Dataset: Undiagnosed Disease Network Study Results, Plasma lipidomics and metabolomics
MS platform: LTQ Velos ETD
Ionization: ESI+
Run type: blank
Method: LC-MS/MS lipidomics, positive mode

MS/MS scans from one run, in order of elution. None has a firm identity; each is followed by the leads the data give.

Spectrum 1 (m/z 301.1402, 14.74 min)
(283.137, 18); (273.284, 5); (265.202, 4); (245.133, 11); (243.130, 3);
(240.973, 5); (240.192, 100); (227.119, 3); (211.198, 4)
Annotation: The ion is C16H22NaO4+. This ion alone may not settle the call.

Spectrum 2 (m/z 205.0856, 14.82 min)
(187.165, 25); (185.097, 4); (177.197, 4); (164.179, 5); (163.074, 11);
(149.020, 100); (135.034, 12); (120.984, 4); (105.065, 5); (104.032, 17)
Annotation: Ion formula probably C12H13O3+. Much of the strong signal is not assigned to this ion.

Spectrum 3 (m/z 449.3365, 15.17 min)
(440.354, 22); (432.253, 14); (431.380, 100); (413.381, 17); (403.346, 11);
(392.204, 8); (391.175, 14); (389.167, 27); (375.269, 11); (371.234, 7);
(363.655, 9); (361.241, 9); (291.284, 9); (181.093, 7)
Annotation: Ion formula probably C26H45N2O4+. A better scan would help confirm this. Much of the strong signal is not assigned to this ion.

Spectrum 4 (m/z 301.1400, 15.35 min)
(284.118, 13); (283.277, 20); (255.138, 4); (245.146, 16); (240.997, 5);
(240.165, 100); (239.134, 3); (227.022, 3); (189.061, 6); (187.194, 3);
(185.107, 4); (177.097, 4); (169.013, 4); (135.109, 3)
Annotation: The ion is C16H22NaO4+. This ion alone may not settle the call.

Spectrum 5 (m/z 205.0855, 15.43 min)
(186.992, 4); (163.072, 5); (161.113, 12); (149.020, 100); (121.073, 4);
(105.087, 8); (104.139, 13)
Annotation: Ion formula probably C12H13O3+. Much of the strong signal is not assigned to this ion.

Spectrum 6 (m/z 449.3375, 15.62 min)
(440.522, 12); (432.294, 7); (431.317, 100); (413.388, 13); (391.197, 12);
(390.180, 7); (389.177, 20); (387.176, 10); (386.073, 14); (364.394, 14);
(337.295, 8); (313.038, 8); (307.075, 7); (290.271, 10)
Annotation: Ion formula probably C26H45N2O4+. A better scan would help confirm this.

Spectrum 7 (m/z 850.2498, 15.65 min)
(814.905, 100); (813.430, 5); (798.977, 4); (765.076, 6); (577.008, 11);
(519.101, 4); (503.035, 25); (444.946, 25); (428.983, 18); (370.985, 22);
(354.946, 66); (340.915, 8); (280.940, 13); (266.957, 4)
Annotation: Reads as siloxane background ion. A better scan would help confirm this.

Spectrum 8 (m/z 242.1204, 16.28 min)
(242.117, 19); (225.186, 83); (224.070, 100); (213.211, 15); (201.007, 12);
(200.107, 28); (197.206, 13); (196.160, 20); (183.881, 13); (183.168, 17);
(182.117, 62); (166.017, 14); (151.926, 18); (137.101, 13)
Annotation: No confident formula. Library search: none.

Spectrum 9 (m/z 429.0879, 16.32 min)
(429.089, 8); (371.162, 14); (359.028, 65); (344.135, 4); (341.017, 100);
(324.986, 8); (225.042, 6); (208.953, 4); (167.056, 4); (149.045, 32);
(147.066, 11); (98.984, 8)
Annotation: Reads as siloxane background ion.

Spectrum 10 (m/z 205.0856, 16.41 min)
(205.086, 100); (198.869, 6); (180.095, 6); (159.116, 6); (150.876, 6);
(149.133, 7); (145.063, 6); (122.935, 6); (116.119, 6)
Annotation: Ion formula probably C12H13O3+. A better scan would help confirm this.

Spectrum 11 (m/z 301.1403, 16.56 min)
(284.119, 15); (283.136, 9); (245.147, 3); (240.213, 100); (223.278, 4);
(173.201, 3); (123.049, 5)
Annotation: The ion is C16H22NaO4+. This ion alone may not settle the call.

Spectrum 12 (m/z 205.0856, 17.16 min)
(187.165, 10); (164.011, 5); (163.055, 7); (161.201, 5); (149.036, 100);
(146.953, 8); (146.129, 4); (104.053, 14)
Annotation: Ion formula probably C12H13O3+. A better scan would help confirm this. Much of the strong signal is not assigned to this ion.

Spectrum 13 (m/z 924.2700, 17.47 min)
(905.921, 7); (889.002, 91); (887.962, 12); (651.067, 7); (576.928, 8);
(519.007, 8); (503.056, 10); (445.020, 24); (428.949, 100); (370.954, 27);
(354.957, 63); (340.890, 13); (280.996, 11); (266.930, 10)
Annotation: Reads as siloxane background ion. A better scan would help confirm this.

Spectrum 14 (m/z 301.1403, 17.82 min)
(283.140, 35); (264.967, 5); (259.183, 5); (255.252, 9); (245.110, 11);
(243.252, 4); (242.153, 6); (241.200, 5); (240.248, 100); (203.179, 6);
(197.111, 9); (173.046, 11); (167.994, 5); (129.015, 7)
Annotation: Ion formula probably C16H22NaO4+. A better scan would help confirm this.

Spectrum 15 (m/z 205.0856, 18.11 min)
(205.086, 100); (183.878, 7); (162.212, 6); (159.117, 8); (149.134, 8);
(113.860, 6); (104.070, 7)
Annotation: Ion formula probably C12H13O3+. A better scan would help confirm this.

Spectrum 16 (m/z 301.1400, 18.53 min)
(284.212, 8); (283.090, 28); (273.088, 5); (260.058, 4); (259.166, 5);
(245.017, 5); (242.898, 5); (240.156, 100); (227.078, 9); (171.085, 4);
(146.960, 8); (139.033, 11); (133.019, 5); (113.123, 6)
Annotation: The ion is C16H22NaO4+. This ion alone may not settle the call.

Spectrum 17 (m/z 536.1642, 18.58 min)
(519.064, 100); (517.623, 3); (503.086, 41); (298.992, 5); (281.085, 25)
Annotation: Reads as siloxane background ion. A better scan would help confirm this.

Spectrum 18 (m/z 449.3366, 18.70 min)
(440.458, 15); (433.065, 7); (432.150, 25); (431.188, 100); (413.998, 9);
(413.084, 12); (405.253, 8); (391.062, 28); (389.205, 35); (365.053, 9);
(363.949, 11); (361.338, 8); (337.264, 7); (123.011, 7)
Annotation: Ion formula probably C26H45N2O4+. A better scan would help confirm this. Much of the strong signal is not assigned to this ion.

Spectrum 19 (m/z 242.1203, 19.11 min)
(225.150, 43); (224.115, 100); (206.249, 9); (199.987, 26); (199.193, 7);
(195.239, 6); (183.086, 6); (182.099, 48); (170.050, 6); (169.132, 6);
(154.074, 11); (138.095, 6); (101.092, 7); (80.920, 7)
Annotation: Ion formula probably C12H20NO2S+. A better scan would help confirm this. Much of the strong signal is not assigned to this ion.

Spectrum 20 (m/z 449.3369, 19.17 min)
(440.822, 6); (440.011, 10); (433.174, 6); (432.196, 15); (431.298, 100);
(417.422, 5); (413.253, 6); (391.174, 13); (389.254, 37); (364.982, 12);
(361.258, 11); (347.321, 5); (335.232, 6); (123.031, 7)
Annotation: Ion formula probably C26H45N2O4+. A better scan would help confirm this. Much of the strong signal is not assigned to this ion.

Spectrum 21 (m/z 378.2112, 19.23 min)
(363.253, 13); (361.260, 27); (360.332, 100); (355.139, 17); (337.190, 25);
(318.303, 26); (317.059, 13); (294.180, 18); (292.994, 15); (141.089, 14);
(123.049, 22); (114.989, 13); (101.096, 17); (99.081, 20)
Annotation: Fragments with one fitting formula: 99.081 C6H11O+. No confident formula. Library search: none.

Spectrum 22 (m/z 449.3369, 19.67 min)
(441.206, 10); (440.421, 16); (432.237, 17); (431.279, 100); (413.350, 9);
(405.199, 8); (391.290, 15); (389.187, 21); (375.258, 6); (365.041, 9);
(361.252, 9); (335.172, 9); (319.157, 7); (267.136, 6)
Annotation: Ion formula probably C26H45N2O4+. A better scan would help confirm this. Much of the strong signal is not assigned to this ion.

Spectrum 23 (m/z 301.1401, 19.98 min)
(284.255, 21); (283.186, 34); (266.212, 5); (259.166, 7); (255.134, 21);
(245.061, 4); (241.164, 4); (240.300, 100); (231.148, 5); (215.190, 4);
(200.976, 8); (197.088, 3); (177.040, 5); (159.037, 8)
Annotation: The ion is C16H22NaO4+. This ion alone may not settle the call.

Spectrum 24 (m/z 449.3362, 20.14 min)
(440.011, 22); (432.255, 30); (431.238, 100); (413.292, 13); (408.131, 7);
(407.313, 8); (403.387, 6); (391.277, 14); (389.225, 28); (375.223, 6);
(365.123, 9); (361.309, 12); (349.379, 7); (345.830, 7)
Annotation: Ion formula probably C26H45N2O4+. A better scan would help confirm this. Much of the strong signal is not assigned to this ion.

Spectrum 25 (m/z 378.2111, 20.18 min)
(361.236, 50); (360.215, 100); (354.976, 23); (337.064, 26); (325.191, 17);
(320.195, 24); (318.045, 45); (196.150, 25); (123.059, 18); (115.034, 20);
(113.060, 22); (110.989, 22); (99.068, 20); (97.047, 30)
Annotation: Ion formula probably C17H32NO8+. A better scan would help confirm this. Much of the strong signal is not assigned to this ion.

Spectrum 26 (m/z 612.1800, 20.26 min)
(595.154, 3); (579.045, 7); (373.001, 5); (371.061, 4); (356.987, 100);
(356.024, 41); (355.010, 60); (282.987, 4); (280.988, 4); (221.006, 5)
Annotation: Formula candidates: C29H30N3O12+ 0.09. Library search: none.

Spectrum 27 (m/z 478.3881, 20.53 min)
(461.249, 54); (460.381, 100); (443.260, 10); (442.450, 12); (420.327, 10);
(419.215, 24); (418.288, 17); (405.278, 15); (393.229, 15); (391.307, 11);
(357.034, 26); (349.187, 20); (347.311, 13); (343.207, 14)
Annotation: Ion formula probably C29H52NO4+. Much of the strong signal is not assigned to this ion.

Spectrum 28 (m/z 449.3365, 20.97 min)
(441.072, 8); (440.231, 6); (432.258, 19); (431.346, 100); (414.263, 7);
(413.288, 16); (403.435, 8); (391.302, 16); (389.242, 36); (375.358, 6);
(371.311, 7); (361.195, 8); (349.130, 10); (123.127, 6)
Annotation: Ion formula probably C26H45N2O4+. A better scan would help confirm this. Much of the strong signal is not assigned to this ion.

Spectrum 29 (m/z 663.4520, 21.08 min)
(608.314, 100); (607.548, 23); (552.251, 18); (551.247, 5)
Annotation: The ion is C42H64O4P+. A better scan would help confirm this. Much of the strong signal is not assigned to this ion.
